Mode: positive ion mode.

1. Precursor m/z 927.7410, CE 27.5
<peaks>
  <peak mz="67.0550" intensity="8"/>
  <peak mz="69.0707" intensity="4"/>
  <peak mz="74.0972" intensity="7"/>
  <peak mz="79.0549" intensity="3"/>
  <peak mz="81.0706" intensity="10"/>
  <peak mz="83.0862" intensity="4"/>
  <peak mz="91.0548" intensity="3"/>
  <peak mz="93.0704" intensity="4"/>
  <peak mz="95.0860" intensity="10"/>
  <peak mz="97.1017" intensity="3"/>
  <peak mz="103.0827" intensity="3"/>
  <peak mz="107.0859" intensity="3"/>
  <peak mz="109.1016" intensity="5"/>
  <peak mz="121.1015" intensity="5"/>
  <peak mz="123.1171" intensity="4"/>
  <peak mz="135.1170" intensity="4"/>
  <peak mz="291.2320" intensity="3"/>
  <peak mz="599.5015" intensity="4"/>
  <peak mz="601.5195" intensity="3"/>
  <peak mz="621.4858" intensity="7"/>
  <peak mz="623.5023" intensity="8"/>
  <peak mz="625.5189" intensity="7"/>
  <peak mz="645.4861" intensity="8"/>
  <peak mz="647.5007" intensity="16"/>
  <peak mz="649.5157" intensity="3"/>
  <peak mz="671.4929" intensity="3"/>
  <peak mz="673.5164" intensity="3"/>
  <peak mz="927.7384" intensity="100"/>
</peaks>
Small ions: 109.1016 C8H13+, 107.0859 C8H11+, 97.1017 C7H13+, 95.0860 C7H11+, 93.0704 C7H9+, 91.0548 C7H7+, 83.0862 C6H11+, 81.0706 C6H9+, 79.0549 C6H7+, 74.0972 C4H12N+, 69.0707 C5H9+, 67.0550 C5H7+. Commonly read as 91.0548 (benzyl or tropylium), though other structures fit. Retention time: 18.9 min.

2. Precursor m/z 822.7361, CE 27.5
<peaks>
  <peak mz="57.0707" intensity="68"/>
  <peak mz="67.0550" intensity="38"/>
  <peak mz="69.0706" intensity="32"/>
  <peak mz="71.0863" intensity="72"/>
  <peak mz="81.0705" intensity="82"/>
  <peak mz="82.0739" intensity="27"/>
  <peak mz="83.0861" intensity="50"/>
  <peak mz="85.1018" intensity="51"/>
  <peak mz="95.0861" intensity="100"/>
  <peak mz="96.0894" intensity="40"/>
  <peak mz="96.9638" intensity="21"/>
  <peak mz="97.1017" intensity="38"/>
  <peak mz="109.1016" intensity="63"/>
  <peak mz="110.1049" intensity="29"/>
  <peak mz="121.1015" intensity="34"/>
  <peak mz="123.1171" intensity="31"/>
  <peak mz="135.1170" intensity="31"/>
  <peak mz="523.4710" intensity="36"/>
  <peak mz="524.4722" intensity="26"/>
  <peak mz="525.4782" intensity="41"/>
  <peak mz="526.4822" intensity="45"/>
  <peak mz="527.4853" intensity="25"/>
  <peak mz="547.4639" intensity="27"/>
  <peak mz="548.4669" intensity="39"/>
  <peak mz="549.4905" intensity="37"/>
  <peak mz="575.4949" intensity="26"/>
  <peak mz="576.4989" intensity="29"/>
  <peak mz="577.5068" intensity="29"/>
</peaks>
Small ions: 109.1016 C8H13+, 97.1017 C7H13+, 95.0861 C7H11+, 85.1018 C6H13+, 83.0861 C6H11+, 81.0705 C6H9+, 71.0863 C5H11+, 69.0706 C5H9+, 67.0550 C5H7+. Retention time: 18.9 min.

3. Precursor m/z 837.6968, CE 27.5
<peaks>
  <peak mz="67.0550" intensity="5" label="C5H7+"/>
  <peak mz="69.0706" intensity="6" label="C5H9+"/>
  <peak mz="71.0863" intensity="3" label="C5H11+"/>
  <peak mz="81.0705" intensity="9" label="C6H9+"/>
  <peak mz="83.0861" intensity="6" label="C6H11+"/>
  <peak mz="85.1018" intensity="3" label="C6H13+"/>
  <peak mz="93.0741" intensity="2"/>
  <peak mz="93.0775" intensity="4"/>
  <peak mz="95.0860" intensity="10" label="C7H11+"/>
  <peak mz="97.1017" intensity="6" label="C7H13+"/>
  <peak mz="109.1016" intensity="7" label="C8H13+"/>
  <peak mz="111.1172" intensity="3" label="C8H15+"/>
  <peak mz="121.1015" intensity="6"/>
  <peak mz="123.1172" intensity="4"/>
  <peak mz="135.1170" intensity="5"/>
  <peak mz="149.1326" intensity="2" label="C11H17+"/>
  <peak mz="533.4573" intensity="7"/>
  <peak mz="535.4726" intensity="8"/>
  <peak mz="547.4726" intensity="6"/>
  <peak mz="555.4387" intensity="8"/>
  <peak mz="557.4546" intensity="8" label="C34H62NaO4+"/>
  <peak mz="561.4881" intensity="9"/>
  <peak mz="569.4547" intensity="7" label="C35H62NaO4+"/>
  <peak mz="573.4878" intensity="3" label="C35H66NaO4+"/>
  <peak mz="583.4702" intensity="11" label="C36H64NaO4+"/>
  <peak mz="595.4701" intensity="5" label="C37H64NaO4+"/>
  <peak mz="611.5010" intensity="2"/>
  <peak mz="837.6948" intensity="100" label="C52H94NaO6+ precursor"/>
</peaks>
Likely formula C52H94O6 ([M+Na]+, ion C52H94NaO6+). Retention time: 18.9 min.

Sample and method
Sample origin: Homo sapiens
Mass spectrometer: Thermo Q Exactive Orbitrap
Sample metadata: extract: hexane phase (neutral lipids); clinical group: healthy; material: adipose tissue; sample source: Gluteal WAT; chromatography: Reversed phase; Thermo Accucore C18 (150 x 2.1mm,2.6um)
Title: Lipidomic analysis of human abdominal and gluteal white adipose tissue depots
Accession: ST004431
